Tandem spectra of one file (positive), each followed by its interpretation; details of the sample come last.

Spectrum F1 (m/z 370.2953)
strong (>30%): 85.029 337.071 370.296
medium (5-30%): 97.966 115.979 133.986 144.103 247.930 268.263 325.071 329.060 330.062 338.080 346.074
Composition C21H40NO4+; not identified further. Some main peaks are unassigned, so the spectrum may be mixed. Observed at 5.8 min.

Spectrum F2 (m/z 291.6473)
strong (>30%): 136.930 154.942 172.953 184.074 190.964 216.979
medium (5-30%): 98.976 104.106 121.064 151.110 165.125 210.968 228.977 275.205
Reads as inorganic or metal-containing ion. Observed at 6.2 min.

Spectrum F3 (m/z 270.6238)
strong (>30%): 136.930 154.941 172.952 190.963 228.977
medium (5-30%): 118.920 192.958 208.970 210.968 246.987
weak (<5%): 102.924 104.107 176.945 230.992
Reads as inorganic or metal-containing ion. Observed at 6.2 min.

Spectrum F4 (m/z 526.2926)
strong (>30%): 385.275 [C25H37O3+] 481.233 [C25H38O7P+ loss of C2H7N]
medium (5-30%): 104.107 [C5H14NO+] 120.967 184.073 [C5H15NO4P+] 195.002 354.279 [C24H36NO+] 361.271 [C23H37O3+] 383.254 [C18H40O6P+] 386.280 401.265 463.221 [C25H36O6P+ loss of C2H9NO] 482.235 524.273
Composition C27H45NO7P+; not identified further. Likely class: Glycerophospholipids. A better scan would help confirm this. Observed at 6.2 min.

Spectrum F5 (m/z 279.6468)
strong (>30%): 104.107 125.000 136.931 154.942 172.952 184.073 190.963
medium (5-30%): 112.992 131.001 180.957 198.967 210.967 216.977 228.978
No formula scored well. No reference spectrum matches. Observed at 6.2 min.

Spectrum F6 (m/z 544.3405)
strong (>30%): 104.107 [C5H14NO+] 184.073 [C5H15NO4P+]
medium (5-30%): 86.097 [C5H12N+] 124.999 [C2H6O4P+] 146.982 185.076 483.249 544.339 [C28H51NO7P+ precursor]
weak (<5%): 105.110 258.109 337.273 484.250 526.331 542.322
Probably LPC 20:4, C28H50NO7P, as [M+H]+. Observed at 6.3 min.

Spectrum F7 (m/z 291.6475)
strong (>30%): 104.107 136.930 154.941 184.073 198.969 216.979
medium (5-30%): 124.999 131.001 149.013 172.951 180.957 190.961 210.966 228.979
No formula scored well. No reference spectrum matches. Observed at 6.3 min.

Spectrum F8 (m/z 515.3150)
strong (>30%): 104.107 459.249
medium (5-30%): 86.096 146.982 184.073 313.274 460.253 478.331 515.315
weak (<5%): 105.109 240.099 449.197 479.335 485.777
Low-mass fragments fit 104.107 C5H14NO+, 86.096 C5H12N+. Commonly read as 104.107 (choline), though other structures fit. No formula scored well. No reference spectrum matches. Observed at 6.4 min.

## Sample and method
Organism or sample type: Mus musculus
MS platform: impact
Preparation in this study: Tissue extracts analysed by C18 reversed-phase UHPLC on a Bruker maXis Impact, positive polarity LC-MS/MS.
Material: vagina
Method: C18 RP-UHPLC positive maXis Impact
Treatment: Candida colonization
Repository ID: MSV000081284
